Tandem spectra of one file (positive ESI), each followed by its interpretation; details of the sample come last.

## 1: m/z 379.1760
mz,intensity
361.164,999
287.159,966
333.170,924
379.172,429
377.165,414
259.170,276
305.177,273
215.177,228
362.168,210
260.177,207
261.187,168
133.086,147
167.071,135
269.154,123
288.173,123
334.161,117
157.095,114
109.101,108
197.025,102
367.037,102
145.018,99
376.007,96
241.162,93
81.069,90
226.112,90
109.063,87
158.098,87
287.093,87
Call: Main product ions: 361.164 C20H25O6+, 333.170 C19H25O5+, 269.154 C18H21O2+, 259.170 C17H23O2+, 167.071 C9H11O3+, 109.101 C8H13+. C20H27O7+; most likely C20H26O7 as [M+H]+. No structure assigned. Retention time: 3.1 min.
Possible structures for C20H26O7 [M+H]+ (probability): 0.19 gibberellin A17, C=C1CC23CC1(O)CCC2C1(C(=O)O)CCCC(C)(C(=O)O)C1C3C(=O)O; 0.13 Gibberellin A66, C=C1C2CCC3C4(C(=O)O)CCCC(C)(C(=O)O)C4C(C(=O)O)C3(C2)C1O; 0.08 Viburspiran, CCCCCC1C2C(=O)OC(=O)C23CCC12C(=O)OC(=O)C2CC(C)C3O; 0.60 not listed

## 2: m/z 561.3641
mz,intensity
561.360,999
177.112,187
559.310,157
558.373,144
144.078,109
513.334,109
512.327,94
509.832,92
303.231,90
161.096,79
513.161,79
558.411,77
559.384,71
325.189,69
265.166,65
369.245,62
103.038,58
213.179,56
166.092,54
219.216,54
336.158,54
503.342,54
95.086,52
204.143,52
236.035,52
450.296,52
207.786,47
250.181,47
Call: Tentative composition C27H54NaO10+. This ion alone may not settle the call. Retention time: 5.9 min.

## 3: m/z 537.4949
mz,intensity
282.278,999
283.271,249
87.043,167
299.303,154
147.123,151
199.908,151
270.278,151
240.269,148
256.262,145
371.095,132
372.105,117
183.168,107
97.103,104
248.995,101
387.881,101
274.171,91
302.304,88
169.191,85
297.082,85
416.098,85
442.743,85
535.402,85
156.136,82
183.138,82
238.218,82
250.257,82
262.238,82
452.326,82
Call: By mass alone: 147.123 C5H15N4O+, 87.043 C4H7O2+. Retention time: 9.1 min.

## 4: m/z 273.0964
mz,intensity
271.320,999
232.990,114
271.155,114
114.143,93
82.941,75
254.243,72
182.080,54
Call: Tentative composition C12H17O7+. Some main peaks are unassigned, so the spectrum may be mixed. Retention time: 10.2 min.

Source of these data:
Organism or sample type: Homo sapiens
Acquired on: maXis
Study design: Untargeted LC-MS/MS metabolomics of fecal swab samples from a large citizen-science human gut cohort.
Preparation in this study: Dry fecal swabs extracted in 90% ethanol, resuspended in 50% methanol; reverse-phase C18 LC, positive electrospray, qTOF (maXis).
Material: feces
Extract: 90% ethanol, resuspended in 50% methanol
Clinical group: unhealthy (not otherwise specified)
Study: AmericanGut3K dataset
Repository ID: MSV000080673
